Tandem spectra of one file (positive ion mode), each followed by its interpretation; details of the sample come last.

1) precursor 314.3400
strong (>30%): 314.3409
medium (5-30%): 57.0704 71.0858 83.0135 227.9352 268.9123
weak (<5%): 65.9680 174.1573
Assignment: Small ions: 71.0858 C5H11+, 57.0704 C4H9+. RT = 7.1 min

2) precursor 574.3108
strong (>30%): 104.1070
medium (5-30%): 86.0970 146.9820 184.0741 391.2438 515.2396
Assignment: A weak lead: LPC 18:2;O2, C26H50NO9P, [M+Na]+. Confidence 0.80. RT = 4.5 min.
Annotated peaks: 86.0970 C5H12N+; 104.1070 C5H14NO+; 146.9820 C2H5NaO4P+; 515.2396 C23H41NaO9P+

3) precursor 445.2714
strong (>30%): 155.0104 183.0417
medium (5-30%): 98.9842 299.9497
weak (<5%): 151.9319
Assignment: Tentative formulas, best first: C23H42O6P+ 0.46. RT = 7.5 min

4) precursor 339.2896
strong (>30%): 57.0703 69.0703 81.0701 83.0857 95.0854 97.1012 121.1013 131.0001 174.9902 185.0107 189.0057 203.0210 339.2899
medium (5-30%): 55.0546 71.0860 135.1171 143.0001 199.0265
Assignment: Composition C21H39O3+; not identified further. Likely class: Glycerolipids. Confidence 0.94. RT = 8.3 min.
Annotated peaks: 55.0546 C4H7+; 57.0703 C4H9+; 69.0703 C5H9+; 71.0860 C5H11+; 81.0701 C6H9+; 83.0857 C6H11+; 95.0854 C7H11+; 97.1012 C7H13+; 121.1013 C9H13+; 135.1171 C10H15+; 339.2899 C21H39O3+ precursor

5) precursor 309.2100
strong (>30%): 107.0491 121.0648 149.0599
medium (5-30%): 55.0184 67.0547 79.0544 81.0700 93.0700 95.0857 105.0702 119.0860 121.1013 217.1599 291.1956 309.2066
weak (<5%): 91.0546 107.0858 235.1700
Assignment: Small ions: 121.1013 C9H13+, 119.0860 C9H11+, 107.0491 C7H7O+, 105.0702 C8H9+, 95.0857 C7H11+, 93.0700 C7H9+, 81.0700 C6H9+, 79.0544 C6H7+, 67.0547 C5H7+, 55.0184 C3H3O+. RT = 5.0 min

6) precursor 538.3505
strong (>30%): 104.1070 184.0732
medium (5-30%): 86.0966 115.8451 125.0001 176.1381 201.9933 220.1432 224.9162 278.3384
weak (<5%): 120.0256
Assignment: Likely the lipid LPC 18:1;O (C26H52NO8P, [M+H]+). Confidence 0.90. RT = 5.6 min.
Annotated peaks: 86.0966 C5H12N+; 104.1070 C5H14NO+; 125.0001 C2H6O4P+; 184.0732 C5H15NO4P+

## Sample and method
Sample origin: Mus musculus
Acquired on: Q Exactive
Extract: methanol-water (1:1)
Method: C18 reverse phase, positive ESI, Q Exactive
Sex: female
Material: uterus
Data set: ABX 3D Mouse Plates 17-21
Repository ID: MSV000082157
